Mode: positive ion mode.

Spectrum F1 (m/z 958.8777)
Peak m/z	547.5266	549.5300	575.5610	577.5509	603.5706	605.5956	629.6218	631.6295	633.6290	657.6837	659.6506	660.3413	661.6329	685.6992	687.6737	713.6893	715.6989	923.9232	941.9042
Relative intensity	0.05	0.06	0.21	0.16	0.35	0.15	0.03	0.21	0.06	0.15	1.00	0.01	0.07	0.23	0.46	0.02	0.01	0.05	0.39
Ion formula probably C61H116NO6+. RT = 29.5 min

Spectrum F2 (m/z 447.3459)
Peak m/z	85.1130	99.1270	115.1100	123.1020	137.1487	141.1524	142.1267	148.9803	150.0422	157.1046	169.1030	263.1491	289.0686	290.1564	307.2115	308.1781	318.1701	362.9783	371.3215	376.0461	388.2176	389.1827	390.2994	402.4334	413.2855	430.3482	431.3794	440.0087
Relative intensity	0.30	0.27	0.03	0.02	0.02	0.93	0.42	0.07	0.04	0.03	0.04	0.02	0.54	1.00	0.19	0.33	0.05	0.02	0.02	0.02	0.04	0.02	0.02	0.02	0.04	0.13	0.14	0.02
Ion formula probably C28H47O4+. A better scan would help confirm this. Much of the strong signal is not assigned to this ion. RT = 29.7 min

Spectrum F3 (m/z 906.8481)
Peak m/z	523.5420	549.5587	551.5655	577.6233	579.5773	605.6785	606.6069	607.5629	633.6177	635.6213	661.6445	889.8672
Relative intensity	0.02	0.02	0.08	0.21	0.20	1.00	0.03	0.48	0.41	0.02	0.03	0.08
Ion formula probably C57H112NO6+. RT = 29.4 min

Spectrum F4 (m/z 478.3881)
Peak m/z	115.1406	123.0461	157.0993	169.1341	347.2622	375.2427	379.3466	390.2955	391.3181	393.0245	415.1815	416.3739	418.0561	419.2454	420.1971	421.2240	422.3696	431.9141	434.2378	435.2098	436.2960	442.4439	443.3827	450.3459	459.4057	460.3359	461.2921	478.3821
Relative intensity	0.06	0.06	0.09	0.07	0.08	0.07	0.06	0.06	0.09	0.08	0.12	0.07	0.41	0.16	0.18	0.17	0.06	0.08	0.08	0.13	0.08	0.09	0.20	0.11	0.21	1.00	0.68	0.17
Ion formula probably C29H52NO4+. A better scan would help confirm this. Much of the strong signal is not assigned to this ion. RT = 29.8 min

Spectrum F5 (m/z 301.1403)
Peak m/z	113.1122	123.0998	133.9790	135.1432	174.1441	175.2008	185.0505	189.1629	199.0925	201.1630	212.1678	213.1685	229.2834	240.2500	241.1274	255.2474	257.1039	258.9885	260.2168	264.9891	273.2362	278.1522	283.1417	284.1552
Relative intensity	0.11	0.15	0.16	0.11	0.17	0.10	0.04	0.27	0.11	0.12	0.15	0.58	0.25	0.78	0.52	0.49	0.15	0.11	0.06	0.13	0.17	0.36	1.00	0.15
Ion formula probably C16H22NaO4+. A better scan would help confirm this. Much of the strong signal is not assigned to this ion. RT = 29.8 min

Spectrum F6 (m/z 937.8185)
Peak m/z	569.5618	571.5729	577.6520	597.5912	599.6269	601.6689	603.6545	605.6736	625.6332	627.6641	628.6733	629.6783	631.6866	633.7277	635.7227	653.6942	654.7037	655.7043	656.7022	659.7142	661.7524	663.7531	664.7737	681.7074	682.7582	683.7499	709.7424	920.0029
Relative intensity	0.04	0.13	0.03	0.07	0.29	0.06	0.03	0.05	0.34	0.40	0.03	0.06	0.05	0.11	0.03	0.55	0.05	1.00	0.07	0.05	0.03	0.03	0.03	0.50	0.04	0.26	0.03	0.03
Composition C59H110NaO6+; not identified further. A better scan would help confirm this. RT = 29.6 min

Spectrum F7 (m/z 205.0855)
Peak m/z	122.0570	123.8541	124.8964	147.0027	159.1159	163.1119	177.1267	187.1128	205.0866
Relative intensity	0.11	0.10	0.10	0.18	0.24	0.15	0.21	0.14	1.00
Ion formula probably C12H13O3+. A better scan would help confirm this. RT = 29.6 min

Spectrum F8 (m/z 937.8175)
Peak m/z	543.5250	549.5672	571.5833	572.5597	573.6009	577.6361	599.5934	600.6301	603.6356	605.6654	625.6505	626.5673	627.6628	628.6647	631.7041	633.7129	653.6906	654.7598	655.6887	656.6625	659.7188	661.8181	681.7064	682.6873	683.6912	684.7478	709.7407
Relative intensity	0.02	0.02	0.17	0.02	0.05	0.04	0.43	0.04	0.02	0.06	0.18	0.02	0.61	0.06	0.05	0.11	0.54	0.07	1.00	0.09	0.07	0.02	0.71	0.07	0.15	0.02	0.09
Composition C59H110NaO6+; not identified further. A better scan would help confirm this. RT = 29.4 min

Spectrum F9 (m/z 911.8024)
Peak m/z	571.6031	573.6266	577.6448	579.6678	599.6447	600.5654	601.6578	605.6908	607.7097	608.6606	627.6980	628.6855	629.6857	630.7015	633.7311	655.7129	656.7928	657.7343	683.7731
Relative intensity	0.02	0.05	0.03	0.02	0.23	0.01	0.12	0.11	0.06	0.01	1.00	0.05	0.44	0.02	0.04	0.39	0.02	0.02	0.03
Composition C57H108NaO6+; not identified further. A better scan would help confirm this. RT = 29.5 min

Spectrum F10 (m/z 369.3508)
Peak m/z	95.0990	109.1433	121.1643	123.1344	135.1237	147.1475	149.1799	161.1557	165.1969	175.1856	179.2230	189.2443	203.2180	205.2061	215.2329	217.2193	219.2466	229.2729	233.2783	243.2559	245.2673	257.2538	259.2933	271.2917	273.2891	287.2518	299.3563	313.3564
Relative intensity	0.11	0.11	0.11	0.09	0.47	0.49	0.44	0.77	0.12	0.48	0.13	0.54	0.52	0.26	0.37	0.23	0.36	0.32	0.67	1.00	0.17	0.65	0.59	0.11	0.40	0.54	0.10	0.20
Composition C27H45+; not identified further. A better scan would help confirm this. Much of the strong signal is not assigned to this ion. RT = 29.5 min

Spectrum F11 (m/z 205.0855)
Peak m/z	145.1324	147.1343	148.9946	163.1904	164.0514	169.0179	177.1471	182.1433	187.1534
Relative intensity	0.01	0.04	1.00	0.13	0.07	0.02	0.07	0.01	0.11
Ion formula probably C12H13O3+. A better scan would help confirm this. Much of the strong signal is not assigned to this ion. RT = 29.6 min

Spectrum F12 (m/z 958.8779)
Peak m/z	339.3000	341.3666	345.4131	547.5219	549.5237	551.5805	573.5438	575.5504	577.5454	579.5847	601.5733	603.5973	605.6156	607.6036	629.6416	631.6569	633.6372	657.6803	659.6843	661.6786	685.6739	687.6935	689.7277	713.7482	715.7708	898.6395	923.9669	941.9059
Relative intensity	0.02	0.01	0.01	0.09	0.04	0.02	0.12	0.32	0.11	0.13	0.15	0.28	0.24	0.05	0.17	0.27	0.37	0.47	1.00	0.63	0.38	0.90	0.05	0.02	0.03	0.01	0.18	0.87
Ion formula probably C61H116NO6+. RT = 29.7 min

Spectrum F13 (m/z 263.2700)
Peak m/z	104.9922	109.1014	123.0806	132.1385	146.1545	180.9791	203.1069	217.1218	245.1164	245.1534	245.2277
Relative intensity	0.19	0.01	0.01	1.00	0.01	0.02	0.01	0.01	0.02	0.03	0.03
Ion formula probably C14H35N2O2+. RT = 29.7 min.
Annotated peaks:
132.1385 C7H18NO+ loss of C7H17NO

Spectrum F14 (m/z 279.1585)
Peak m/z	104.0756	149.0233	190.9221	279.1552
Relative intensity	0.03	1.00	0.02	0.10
Likely formula C16H22O4 ([M+H]+, ion C16H23O4+). Likely class: Benzene and substituted derivatives. RT = 29.6 min.
Annotated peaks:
149.0233 C8H5O3+ loss of C8H18O
Chance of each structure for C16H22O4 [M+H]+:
Dibutyl phthalate, CCCCOC(=O)c1ccccc1C(=O)OCCCC: 0.27
Diisobutyl phthalate, CC(C)COC(=O)c1ccccc1C(=O)OCC(C)C: 0.07
Octyl hydrogen phthalate, CCCCCCCCOC(=O)c1ccccc1C(=O)O: 0.07
other: 0.59

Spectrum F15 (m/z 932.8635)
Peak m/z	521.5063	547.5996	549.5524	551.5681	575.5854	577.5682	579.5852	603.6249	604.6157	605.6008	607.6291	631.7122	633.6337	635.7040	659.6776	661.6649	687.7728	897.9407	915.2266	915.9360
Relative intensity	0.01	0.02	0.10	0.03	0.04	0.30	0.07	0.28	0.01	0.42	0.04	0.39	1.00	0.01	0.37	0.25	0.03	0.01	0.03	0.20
Ion formula probably C59H114NO6+. A better scan would help confirm this. RT = 29.5 min

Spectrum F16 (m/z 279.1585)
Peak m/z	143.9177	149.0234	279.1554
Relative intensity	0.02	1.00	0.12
Likely formula C16H22O4 ([M+H]+, ion C16H23O4+). Likely class: Benzene and substituted derivatives. A better scan would help confirm this. RT = 29.9 min.
Annotated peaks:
149.0234 C8H5O3+ loss of C8H18O
Chance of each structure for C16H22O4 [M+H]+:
Dibutyl phthalate, CCCCOC(=O)c1ccccc1C(=O)OCCCC: 0.25
Octyl hydrogen phthalate, CCCCCCCCOC(=O)c1ccccc1C(=O)O: 0.07
Diisobutyl phthalate, CC(C)COC(=O)c1ccccc1C(=O)OCC(C)C: 0.06
other: 0.62

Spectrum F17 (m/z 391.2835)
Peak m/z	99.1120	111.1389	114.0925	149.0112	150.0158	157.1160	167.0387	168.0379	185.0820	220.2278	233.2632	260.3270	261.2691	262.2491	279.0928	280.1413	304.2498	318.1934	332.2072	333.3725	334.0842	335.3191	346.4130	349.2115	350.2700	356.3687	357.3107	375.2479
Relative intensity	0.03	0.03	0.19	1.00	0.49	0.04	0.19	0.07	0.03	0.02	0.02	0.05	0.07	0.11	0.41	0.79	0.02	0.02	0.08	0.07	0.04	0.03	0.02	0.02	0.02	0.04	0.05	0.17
Composition C24H39O4+; not identified further. A better scan would help confirm this. Much of the strong signal is not assigned to this ion. RT = 29.7 min

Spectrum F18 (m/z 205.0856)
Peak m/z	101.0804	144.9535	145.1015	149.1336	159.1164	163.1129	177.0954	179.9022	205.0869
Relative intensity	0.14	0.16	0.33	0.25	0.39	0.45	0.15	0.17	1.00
Ion formula probably C12H13O3+. A better scan would help confirm this. RT = 29.5 min

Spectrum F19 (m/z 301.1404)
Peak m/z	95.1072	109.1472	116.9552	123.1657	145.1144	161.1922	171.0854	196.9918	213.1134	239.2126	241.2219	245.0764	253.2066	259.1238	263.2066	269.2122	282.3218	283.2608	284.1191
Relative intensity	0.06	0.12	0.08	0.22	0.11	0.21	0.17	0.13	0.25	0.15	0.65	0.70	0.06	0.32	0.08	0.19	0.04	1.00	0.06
Ion formula probably C16H22NaO4+. A better scan would help confirm this. Much of the strong signal is not assigned to this ion. RT = 29.6 min

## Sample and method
Organism: Homo sapiens
Acquired on: LTQ Orbitrap Velos
This injection: method: lipidomics LC-MS/MS positive mode, LTQ Orbitrap Velos; extract: chloroform/methanol lipid phase (MPLEx); time: 0 h; treatment: Ebola virus infection; material: hepatocarcinoma cell line cells
Project: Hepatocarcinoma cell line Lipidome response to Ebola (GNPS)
